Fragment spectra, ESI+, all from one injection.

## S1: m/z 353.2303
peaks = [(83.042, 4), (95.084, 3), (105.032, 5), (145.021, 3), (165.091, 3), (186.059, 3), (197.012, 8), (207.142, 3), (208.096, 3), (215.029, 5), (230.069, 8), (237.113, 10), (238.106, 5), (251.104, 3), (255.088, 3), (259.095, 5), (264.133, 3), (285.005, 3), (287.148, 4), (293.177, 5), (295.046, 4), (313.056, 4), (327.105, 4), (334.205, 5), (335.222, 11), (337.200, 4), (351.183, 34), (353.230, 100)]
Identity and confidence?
Best ion formula, uncertain: C20H33O5+. This spectrum alone may not be enough to confirm it. Elutes at 186 s.

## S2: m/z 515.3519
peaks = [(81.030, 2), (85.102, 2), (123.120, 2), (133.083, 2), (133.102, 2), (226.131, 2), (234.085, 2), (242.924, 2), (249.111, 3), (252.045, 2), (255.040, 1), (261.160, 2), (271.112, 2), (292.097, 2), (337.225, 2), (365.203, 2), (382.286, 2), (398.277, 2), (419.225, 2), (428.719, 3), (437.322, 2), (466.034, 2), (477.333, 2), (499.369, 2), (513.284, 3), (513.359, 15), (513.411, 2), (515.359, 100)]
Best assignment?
Small ions: 133.102 C10H13+, 85.102 C6H13+. Formula: undetermined. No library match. Elutes at 431 s.

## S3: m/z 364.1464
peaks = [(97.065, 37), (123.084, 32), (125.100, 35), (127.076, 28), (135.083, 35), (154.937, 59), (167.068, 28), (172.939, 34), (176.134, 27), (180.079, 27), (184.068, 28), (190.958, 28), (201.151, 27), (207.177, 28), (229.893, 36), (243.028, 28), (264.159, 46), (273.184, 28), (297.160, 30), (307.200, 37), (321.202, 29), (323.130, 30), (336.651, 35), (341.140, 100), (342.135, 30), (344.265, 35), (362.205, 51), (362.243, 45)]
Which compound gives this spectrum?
Small ions: 127.076 C7H11O2+, 97.065 C6H9O+. Formula: undetermined. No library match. Elutes at 313 s.

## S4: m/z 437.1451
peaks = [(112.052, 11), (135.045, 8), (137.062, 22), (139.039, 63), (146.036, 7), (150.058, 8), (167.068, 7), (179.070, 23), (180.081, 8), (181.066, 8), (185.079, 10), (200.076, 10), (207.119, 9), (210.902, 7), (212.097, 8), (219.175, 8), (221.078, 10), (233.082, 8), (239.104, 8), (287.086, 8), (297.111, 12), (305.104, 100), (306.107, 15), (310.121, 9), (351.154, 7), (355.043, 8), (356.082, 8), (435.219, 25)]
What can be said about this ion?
Likely formula C21H24O10 ([M+H]+, ion C21H25O10+). Elutes at 140 s.

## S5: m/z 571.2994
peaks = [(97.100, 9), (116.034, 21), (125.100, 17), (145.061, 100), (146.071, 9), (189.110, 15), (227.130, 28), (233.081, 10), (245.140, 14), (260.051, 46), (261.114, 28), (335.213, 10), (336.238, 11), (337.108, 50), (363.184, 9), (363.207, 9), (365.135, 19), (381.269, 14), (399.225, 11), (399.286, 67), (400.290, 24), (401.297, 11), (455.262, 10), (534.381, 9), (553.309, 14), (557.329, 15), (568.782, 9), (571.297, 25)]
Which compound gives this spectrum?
Small ions: 116.034 C4H6NO3+, 97.100 C7H13+. Formula: undetermined. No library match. Elutes at 302 s.

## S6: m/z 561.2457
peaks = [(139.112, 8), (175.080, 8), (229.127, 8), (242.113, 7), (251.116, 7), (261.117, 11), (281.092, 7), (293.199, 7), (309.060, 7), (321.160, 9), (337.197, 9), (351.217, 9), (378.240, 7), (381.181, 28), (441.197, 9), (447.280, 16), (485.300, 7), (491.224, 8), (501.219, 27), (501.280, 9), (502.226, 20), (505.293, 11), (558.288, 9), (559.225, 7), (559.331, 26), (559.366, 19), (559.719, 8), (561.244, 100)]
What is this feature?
Losses from the precursor: C6H12O6 to 381.181. Small ions: 139.112 C9H15O+. Formula: undetermined. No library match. Elutes at 310 s.

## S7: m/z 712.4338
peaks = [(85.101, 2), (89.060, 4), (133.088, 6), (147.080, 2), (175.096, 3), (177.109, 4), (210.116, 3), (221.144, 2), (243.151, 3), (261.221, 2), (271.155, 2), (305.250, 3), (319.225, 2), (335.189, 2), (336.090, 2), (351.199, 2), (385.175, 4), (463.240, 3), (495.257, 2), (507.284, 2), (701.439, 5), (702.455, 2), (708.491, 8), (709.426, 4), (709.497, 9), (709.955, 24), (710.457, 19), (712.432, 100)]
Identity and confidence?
Small ions: 89.060 C4H9O2+, 85.101 C6H13+. Commonly read as 89.060 (polyethylene glycol unit), though other structures fit. Formula: undetermined. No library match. Elutes at 378 s.

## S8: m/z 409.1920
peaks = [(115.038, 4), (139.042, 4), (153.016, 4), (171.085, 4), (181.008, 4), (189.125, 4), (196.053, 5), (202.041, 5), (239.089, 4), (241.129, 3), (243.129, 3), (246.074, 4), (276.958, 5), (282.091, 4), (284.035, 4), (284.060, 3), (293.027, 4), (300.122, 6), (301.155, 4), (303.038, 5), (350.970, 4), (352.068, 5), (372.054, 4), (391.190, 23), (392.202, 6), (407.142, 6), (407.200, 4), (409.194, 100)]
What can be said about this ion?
Small ions: 115.038 C5H7O3+. Formula: undetermined. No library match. Elutes at 130 s.

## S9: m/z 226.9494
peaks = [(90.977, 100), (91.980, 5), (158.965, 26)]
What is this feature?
Reads as inorganic or metal-containing ion. Estimated probability 0.80. Elutes at 599 s.

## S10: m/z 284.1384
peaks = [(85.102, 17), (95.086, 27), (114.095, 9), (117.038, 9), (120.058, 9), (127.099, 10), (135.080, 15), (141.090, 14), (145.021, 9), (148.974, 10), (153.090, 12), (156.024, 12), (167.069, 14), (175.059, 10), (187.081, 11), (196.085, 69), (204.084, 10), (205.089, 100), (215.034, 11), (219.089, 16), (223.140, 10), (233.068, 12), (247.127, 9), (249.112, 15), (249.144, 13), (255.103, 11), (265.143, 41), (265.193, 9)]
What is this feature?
Small ions: 135.080 C9H11O+, 95.086 C7H11+. Formula: undetermined. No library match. Elutes at 151 s.

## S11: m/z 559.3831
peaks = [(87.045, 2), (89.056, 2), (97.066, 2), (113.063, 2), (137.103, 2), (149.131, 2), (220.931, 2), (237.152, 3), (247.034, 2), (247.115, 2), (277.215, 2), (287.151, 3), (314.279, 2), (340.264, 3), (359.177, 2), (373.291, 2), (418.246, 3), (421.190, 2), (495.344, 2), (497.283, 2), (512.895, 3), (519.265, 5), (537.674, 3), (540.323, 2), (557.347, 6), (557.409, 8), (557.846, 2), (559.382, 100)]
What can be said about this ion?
Small ions: 97.066 C6H9O+. Formula: undetermined. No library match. Elutes at 427 s.

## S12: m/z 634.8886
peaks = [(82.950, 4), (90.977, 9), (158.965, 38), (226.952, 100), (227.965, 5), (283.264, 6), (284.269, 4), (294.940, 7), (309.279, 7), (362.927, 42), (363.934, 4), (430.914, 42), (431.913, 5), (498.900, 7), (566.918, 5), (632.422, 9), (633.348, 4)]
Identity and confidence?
Reads as inorganic or metal-containing ion. Estimated probability 0.80. Elutes at 656 s.

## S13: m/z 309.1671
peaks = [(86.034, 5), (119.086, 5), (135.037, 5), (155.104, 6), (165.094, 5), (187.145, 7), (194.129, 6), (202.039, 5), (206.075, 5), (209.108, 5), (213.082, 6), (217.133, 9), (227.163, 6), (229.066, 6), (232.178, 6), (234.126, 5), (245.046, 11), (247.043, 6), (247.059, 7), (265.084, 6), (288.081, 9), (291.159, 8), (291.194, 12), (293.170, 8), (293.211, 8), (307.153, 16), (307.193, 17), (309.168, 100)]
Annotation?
Small ions: 119.086 C9H11+. Formula: undetermined. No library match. Elutes at 206 s.

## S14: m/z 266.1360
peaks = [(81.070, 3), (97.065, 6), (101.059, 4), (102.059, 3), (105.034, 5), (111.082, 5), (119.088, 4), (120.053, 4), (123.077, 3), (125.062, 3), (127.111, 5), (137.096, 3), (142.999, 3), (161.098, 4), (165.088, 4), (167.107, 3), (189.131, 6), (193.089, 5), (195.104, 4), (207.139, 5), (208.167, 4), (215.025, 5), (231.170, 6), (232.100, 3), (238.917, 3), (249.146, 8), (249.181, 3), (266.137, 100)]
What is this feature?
Best ion formula, uncertain: C12H21NNaO4+. Another ion of the same compound would help confirm this. Elutes at 201 s.

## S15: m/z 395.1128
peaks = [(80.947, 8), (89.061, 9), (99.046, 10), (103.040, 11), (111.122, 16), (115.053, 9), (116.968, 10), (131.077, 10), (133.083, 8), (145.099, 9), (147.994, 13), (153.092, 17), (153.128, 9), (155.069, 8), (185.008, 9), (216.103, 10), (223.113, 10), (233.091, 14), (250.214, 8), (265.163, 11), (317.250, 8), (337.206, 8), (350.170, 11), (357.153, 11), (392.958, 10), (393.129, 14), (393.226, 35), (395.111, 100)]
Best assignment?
Small ions: 153.128 C10H17O+, 153.092 C9H13O2+, 115.053 C9H7+. Formula: undetermined. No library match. Elutes at 303 s.

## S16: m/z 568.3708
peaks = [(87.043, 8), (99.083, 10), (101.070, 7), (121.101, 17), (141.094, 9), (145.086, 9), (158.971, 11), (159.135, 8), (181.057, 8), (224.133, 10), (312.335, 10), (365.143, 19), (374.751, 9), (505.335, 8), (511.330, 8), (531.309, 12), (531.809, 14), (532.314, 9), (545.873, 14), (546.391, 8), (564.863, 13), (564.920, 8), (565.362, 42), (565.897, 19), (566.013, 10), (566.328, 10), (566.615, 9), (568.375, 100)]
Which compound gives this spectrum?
Small ions: 145.086 C7H13O3+, 121.101 C9H13+, 101.070 C4H9N2O+, 87.043 C4H7O2+. Formula: undetermined. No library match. Elutes at 447 s.

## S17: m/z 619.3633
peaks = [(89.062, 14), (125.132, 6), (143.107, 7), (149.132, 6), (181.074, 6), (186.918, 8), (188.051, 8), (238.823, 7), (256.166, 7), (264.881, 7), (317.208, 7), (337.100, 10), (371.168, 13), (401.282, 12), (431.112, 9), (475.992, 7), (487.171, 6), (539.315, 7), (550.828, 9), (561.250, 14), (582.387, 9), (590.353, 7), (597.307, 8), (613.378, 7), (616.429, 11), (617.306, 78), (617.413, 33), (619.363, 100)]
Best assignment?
Small ions: 149.132 C11H17+, 143.107 C8H15O2+, 125.132 C9H17+. Formula: undetermined. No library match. Elutes at 442 s.

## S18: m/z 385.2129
peaks = [(121.064, 10, "C8H9O+"), (149.061, 8), (155.071, 4), (215.023, 3), (220.133, 41, "C13H18NO2+"), (237.161, 56, "C13H21N2O2+"), (238.165, 7), (247.086, 3), (282.086, 3), (383.203, 9), (385.213, 100, "C22H29N2O4+ precursor")]
Best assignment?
Best ion formula, uncertain: C22H29N2O4+. A better scan would help confirm this. Estimated probability 0.80. Elutes at 191 s.

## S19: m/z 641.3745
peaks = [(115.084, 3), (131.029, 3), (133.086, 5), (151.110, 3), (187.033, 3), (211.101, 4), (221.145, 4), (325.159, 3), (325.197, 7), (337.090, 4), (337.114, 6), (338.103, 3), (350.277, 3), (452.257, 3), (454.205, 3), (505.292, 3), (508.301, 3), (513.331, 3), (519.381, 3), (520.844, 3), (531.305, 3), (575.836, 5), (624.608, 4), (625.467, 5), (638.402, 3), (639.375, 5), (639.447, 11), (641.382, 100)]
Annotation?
Small ions: 133.086 C6H13O3+. Commonly read as 133.086 (polyethylene glycol unit), though other structures fit. Formula: undetermined. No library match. Elutes at 451 s.

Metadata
Source: Homo sapiens
MS platform: maXis
Study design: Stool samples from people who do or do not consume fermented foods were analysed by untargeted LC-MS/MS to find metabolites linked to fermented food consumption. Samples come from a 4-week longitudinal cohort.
Material: feces
Dataset: Danone fermentation study
